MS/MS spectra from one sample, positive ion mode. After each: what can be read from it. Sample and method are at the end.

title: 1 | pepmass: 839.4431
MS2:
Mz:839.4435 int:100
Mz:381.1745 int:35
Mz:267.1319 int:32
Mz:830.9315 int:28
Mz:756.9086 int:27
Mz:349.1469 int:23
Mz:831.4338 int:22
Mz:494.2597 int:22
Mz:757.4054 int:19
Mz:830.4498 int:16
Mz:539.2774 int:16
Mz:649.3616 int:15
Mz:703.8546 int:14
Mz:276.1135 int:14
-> Unknown. Eluted at 4.8 min.

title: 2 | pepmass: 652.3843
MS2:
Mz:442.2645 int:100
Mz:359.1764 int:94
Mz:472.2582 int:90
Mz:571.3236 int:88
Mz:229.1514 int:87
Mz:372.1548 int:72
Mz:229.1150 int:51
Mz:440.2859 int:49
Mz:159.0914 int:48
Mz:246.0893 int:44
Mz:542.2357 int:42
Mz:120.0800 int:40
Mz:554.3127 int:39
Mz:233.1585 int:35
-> Low-mass fragments fit 159.0914 C10H11N2+, 120.0800 C8H10N+. Eluted at 4.8 min.

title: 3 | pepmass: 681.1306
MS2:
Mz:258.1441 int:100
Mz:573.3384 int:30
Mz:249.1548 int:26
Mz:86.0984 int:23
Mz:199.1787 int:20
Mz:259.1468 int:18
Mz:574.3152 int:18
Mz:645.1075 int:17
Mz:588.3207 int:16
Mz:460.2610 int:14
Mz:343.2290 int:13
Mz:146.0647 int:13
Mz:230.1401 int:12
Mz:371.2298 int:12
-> Losses from the precursor: 2 H2O to 645.1075. Eluted at 5.5 min.

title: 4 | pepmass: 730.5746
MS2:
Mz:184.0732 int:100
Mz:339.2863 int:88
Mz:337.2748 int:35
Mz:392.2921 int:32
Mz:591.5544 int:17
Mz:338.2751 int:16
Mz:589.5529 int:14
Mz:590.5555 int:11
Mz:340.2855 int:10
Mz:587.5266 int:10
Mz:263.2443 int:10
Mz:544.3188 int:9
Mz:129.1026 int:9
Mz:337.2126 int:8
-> Ion formula probably C41H81NO7P+. Likely class: Glycerophospholipids. Confidence 0.83. Eluted at 6.0 min.
Fragment ions: 337.2126: C16H34O5P+; 337.2748: C24H35N+•; 589.5529: C39H73O3+

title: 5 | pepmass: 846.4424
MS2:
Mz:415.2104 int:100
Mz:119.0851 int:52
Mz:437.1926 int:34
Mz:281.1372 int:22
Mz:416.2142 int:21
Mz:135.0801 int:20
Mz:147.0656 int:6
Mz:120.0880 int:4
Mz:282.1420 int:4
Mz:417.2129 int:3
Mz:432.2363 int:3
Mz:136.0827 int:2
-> Ion formula probably C48H64NO12+. Another ion of the same compound would help confirm this. Confidence 0.60. Eluted at 6.2 min.
Fragment ions: 119.0851: C9H11+; 135.0801: C9H11O+; 147.0656: C6H11O4+; 281.1372: C15H21O5+; 415.2104: C24H31O6+; 437.1926: C26H29O6+

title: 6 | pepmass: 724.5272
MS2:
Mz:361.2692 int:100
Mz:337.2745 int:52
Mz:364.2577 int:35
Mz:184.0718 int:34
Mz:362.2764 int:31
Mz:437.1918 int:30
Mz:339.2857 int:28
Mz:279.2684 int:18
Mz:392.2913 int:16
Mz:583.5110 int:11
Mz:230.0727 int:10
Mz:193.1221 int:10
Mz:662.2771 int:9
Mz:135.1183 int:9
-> Composition C41H75NO7P+; not identified further. Eluted at 6.2 min.

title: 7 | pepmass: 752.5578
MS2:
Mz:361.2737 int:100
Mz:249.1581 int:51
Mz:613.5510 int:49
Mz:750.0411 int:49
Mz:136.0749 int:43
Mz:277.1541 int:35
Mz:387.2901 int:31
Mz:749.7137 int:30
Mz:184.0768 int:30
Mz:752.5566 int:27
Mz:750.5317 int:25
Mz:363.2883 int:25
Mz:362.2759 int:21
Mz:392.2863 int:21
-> Ion formula probably C41H80NNaO7P+. Another ion of the same compound would help confirm this. Confidence 0.84. Eluted at 6.3 min.
Fragment ions: 136.0749: C8H10NO+; 277.1541: C11H27NaO4P+; 361.2737: C23H37O3+; 363.2883: C23H39O3+; 387.2901: C28H37N+•; 613.5510: C39H74NaO3+; 752.5566: C41H80NNaO7P+ precursor

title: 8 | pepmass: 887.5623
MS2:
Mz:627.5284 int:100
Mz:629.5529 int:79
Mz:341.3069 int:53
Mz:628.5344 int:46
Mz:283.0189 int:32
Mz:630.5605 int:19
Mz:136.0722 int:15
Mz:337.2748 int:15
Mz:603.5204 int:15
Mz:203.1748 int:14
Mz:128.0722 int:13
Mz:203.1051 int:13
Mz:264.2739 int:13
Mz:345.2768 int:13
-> Ion formula probably C47H84O13P+. A better scan would help confirm this. Eluted at 6.4 min.

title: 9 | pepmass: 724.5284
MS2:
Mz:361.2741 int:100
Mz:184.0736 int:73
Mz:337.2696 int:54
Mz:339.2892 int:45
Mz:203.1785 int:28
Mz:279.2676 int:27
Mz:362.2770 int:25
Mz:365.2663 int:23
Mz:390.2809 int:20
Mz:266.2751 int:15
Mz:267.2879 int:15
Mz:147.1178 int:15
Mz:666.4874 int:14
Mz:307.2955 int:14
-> Composition C41H75NO7P+; not identified further. Likely class: Glycerophospholipids. A better scan would help confirm this. Confidence 0.98. Eluted at 6.5 min.
Fragment ions: 203.1785: C15H23+; 279.2676: C19H35O+; 339.2892: C21H39O3+; 365.2663: C22H37O4+

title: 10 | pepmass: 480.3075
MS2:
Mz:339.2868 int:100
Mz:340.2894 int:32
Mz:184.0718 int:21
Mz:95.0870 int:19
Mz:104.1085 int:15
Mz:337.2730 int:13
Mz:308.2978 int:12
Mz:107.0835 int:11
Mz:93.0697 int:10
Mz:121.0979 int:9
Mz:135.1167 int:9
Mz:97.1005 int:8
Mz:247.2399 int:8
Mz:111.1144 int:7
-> Composition C23H47NO7P+; not identified further. Likely class: Glycerophospholipids. A better scan would help confirm this. Confidence 0.97. Eluted at 6.5 min.
Fragment ions: 93.0697: C7H9+; 97.1005: C7H13+; 135.1167: C10H15+; 337.2730: C21H37O3+; 339.2868: C21H39O3+

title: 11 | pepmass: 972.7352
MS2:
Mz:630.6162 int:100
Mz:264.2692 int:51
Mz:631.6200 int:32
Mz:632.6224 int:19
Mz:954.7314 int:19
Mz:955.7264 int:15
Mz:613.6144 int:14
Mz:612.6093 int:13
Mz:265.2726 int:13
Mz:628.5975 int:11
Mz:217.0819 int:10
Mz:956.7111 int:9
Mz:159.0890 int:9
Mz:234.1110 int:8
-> Composition C54H102NO13+; not identified further. A better scan would help confirm this. Eluted at 6.5 min.

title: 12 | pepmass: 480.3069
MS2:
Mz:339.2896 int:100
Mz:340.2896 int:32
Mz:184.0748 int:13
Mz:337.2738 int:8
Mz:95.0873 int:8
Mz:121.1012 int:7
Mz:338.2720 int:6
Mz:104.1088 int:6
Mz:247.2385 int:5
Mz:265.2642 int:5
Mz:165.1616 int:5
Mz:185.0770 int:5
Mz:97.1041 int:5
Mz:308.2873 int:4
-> Composition C23H47NO7P+; not identified further. Likely class: Glycerophospholipids. A better scan would help confirm this. Confidence 0.97. Eluted at 6.6 min.
Fragment ions: 121.1012: C9H13+; 337.2738: C21H37O3+; 339.2896: C21H39O3+

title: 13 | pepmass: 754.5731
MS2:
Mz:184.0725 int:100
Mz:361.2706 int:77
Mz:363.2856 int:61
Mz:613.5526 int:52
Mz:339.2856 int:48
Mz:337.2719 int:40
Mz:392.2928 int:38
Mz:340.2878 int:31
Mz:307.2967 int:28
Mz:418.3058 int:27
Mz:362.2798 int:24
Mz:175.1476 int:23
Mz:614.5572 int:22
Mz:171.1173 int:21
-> Ion formula probably C43H81NO7P+. Eluted at 6.7 min.

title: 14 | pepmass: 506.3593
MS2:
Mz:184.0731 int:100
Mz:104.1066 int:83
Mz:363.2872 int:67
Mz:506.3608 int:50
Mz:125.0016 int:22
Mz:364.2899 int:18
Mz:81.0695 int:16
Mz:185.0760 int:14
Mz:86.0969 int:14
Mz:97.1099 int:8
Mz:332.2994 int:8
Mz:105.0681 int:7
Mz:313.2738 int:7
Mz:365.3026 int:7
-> A weak lead: LPC O-18:2, C26H52NO6P, [M+H]+. Confidence 0.64. Eluted at 6.7 min.
Fragment ions: 81.0695: C6H9+; 86.0969: C5H12N+; 104.1066: C5H14NO+; 313.2738: C19H37O3+; 363.2872: C23H39O3+; 365.3026: C23H41O3+; 506.3608: C26H53NO6P+ precursor

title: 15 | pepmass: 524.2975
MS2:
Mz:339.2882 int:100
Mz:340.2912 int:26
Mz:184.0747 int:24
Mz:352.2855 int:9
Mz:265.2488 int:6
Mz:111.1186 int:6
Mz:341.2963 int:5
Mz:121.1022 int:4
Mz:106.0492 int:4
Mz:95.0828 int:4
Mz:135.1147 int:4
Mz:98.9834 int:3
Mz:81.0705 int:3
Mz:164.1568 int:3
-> Likely formula C24H46NO9P ([M+H]+, ion C24H47NO9P+). Likely class: Glycerophospholipids. A better scan would help confirm this. Confidence 0.87. Eluted at 6.7 min.
Fragment ions: 339.2882: C21H39O3+

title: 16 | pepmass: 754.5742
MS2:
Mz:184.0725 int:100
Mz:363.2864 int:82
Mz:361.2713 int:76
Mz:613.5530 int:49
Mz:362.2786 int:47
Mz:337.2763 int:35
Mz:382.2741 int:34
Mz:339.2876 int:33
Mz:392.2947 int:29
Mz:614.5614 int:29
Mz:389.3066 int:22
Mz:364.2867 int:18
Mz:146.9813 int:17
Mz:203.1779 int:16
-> Ion formula probably C43H81NO7P+. Likely class: Glycerophospholipids. Confidence 0.75. Eluted at 6.7 min.
Fragment ions: 203.1779: C15H23+; 337.2763: C24H35N+•; 339.2876: C21H39O3+; 361.2713: C23H37O3+; 382.2741: C25H36NO2+; 389.3066: C28H39N+•; 392.2947: C27H38NO+; 613.5530: C41H73O3+; 614.5614: C37H77NO3P+

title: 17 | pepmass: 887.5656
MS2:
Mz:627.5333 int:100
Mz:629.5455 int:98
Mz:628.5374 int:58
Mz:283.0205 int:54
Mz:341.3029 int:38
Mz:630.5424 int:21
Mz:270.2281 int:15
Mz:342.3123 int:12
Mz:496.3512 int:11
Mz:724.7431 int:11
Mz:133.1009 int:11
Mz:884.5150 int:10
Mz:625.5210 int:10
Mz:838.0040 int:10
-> Probably PI 38:4, C47H83O13P, as [M+H]+. A better scan would help confirm this. Confidence 0.72. Eluted at 6.7 min.
Fragment ions: 133.1009: C10H13+; 283.0205: C8H12O9P+; 341.3029: C21H41O3+; 627.5333: C41H71O4+; 629.5455: C41H73O4+

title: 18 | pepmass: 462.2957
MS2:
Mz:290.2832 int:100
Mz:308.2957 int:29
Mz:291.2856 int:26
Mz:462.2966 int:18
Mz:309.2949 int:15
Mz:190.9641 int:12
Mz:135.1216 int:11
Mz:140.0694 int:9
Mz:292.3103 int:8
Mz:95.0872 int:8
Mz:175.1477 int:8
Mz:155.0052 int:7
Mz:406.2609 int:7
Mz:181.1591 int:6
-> A weak lead: LPE O-18:3, C23H44NO6P, [M+H]+. A better scan would help confirm this. Confidence 0.54. Eluted at 6.7 min.
Fragment ions: 140.0694: C7H10NO2+; 175.1477: C13H19+; 181.1591: C12H21O+; 290.2832: C20H36N+; 462.2966: C23H45NO6P+ precursor

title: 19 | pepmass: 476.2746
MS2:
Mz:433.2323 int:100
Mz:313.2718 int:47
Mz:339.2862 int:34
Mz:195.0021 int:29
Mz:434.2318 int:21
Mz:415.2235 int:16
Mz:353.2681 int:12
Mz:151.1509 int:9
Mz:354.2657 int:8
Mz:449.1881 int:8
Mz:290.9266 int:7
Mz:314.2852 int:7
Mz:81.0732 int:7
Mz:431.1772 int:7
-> A weak lead: LPE 16:0, C21H44NO7P, [M+Na]+. Confidence 0.58. Eluted at 6.8 min.
Fragment ions: 195.0021: C3H9NaO6P+; 313.2718: C19H37O3+; 339.2862: C19H40NaO3+; 433.2323: C19H39NaO7P+

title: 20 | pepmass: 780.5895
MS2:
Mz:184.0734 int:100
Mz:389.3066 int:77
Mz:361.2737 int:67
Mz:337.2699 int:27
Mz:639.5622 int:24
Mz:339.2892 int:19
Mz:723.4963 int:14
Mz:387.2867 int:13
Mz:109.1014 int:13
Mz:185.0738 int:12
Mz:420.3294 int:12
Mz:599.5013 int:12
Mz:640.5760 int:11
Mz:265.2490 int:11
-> Ion formula probably C45H83NO7P+. Likely class: Glycerophospholipids. Confidence 0.89. Eluted at 6.9 min.
Fragment ions: 109.1014: C8H13+; 339.2892: C21H39O3+; 361.2737: C23H37O3+; 387.2867: C25H39O3+; 389.3066: C28H39N+•; 599.5013: C39H67O4+; 640.5760: C39H79NO3P+

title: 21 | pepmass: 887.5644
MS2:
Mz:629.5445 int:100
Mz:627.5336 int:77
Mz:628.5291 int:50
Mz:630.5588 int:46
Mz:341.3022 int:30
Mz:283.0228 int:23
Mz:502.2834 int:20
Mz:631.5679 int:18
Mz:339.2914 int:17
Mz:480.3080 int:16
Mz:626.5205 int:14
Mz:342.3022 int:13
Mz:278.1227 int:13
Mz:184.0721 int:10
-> Ion formula probably C47H84O13P+. A better scan would help confirm this. Eluted at 6.9 min.

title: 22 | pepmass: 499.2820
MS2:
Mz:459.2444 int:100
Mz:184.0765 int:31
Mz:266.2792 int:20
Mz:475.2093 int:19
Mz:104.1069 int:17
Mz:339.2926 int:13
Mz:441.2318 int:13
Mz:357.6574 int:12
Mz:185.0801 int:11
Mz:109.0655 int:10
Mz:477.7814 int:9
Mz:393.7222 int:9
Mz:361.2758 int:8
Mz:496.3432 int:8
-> Low-mass fragments fit 104.1069 C5H14NO+. Eluted at 6.9 min.

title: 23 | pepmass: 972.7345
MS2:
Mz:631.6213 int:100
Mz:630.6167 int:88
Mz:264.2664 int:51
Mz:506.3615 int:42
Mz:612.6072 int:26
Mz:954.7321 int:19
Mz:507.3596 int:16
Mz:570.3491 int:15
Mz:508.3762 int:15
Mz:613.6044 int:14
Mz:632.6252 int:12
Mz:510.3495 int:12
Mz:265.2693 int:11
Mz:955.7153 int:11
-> Probably Hex2Cer 42:2;O2, C54H101NO13, as [M+H]+. Confidence 0.88. Eluted at 7.2 min.
Fragment ions: 506.3615: C33H48NO3+; 507.3596: C37H47O+; 508.3762: C33H50NO3+; 510.3495: C36H46O2+•; 612.6072: C42H78NO+; 630.6167: C42H80NO2+

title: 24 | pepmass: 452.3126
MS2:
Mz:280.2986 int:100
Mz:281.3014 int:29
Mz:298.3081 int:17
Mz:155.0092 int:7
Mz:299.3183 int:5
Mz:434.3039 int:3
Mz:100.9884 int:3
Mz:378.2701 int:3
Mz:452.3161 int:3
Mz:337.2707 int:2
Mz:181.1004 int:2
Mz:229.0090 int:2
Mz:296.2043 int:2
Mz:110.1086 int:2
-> A weak lead: LPE O-17:1, C22H46NO6P, [M+H]+. Confidence 0.61. Eluted at 7.2 min.
Fragment ions: 155.0092: C3H8O5P+; 280.2986: C19H38N+; 452.3161: C22H47NO6P+ precursor

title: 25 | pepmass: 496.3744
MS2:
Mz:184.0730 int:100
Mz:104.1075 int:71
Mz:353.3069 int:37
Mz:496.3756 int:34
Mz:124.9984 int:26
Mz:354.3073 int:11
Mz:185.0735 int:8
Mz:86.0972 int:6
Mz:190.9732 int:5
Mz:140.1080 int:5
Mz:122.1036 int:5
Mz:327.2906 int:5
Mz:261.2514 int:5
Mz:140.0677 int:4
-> A weak lead: LPC O-17:0, C25H54NO6P, [M+H]+. A better scan would help confirm this. Confidence 0.54. Eluted at 7.2 min.
Fragment ions: 104.1075: C5H14NO+; 496.3756: C25H55NO6P+ precursor

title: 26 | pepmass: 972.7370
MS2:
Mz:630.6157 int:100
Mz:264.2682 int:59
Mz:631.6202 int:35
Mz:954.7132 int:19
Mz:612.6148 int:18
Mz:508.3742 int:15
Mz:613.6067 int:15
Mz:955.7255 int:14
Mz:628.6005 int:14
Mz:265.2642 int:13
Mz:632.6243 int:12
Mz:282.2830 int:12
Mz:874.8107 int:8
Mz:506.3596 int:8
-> Likely formula C54H101NO13 ([M+H]+, ion C54H102NO13+). Likely class: Sphingolipids. A better scan would help confirm this. Confidence 0.91. Eluted at 7.2 min.
Fragment ions: 264.2682: C18H34N+; 506.3596: C33H48NO3+; 508.3742: C30H52O6+•; 628.6005: C42H78NO2+; 630.6157: C42H80NO2+; 955.7255: C54H101NO12+•

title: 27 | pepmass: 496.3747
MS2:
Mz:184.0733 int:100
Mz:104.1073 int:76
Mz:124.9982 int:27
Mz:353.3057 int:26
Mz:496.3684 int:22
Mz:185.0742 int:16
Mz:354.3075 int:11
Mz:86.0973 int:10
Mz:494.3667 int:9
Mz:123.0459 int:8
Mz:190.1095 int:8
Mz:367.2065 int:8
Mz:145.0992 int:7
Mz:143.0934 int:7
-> [M+H]+ of C25H54NO6P; a weak lead is 1-O-hexadecyl-2-C-methyl-3-phosphatidylcholine, CCCCCCCCCCCCCCCCOCC(C)(O)COP(=O)([O-])OCC[N+](C)(C)C or something close to it. A better scan would help confirm this. Confidence 0.54. Eluted at 7.2 min.
Fragment ions: 104.1073: C5H14NO+
Candidates for C25H54NO6P [M+H]+, with the chance of each: 1-O-hexadecyl-2-C-methyl-3-phosphatidylcholine, CCCCCCCCCCCCCCCCOCC(C)(O)COP(=O)([O-])OCC[N+](C)(C)C, p=0.35; 1-O-Hexadecyl-2-O-methyl-rac-glycero-3-phosphocholine, CCCCCCCCCCCCCCCCOCC(COP(=O)([O-])OCC[N+](C)(C)C)OC, p=0.06; none of these, p=0.59

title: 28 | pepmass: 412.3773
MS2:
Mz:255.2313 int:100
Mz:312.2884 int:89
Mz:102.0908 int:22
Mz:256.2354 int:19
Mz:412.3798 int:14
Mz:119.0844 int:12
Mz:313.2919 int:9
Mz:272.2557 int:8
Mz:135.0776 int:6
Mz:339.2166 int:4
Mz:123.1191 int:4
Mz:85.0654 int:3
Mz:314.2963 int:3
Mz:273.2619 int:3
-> Likely formula C25H49NO3 ([M+H]+, ion C25H50NO3+). Likely class: Fatty Acyls. A better scan would help confirm this. Confidence 0.86. Eluted at 7.2 min.
Fragment ions: 102.0908: C5H12NO+; 119.0844: C9H11+; 255.2313: C16H31O2+; 312.2884: C19H38NO2+; 412.3798: C25H50NO3+ precursor
Candidates for C25H49NO3 [M+H]+, with the chance of each: CCCCCCCCCCCCCC(=O)OCCN1C(C)(C)CC(O)CC1(C)C (in silico), p=0.18; none of these, p=0.82

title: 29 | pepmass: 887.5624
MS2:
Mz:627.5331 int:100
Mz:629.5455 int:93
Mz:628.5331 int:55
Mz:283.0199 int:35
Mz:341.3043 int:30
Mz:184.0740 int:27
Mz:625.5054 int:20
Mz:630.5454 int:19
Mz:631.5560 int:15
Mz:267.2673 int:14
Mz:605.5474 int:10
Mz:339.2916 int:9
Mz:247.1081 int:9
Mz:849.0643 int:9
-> A weak lead: PI 38:4, C47H83O13P, [M+H]+. Confidence 0.51. Eluted at 7.3 min.
Fragment ions: 247.1081: C11H20O4P+; 267.2673: C18H35O+; 283.0199: C8H12O9P+; 341.3043: C21H41O3+; 605.5474: C39H73O4+; 627.5331: C41H71O4+; 629.5455: C41H73O4+

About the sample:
Sample origin: Homo sapiens
MS platform: maXis
Study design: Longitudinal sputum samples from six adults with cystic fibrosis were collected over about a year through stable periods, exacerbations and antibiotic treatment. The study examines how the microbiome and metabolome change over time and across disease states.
Clinical group: cystic fibrosis
Method: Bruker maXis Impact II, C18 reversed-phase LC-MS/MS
Material: sputum
Extract: ethyl acetate and methanol
Dataset: Longitudinal CF Sputum Samples
Tags: Cystic Fibrosis
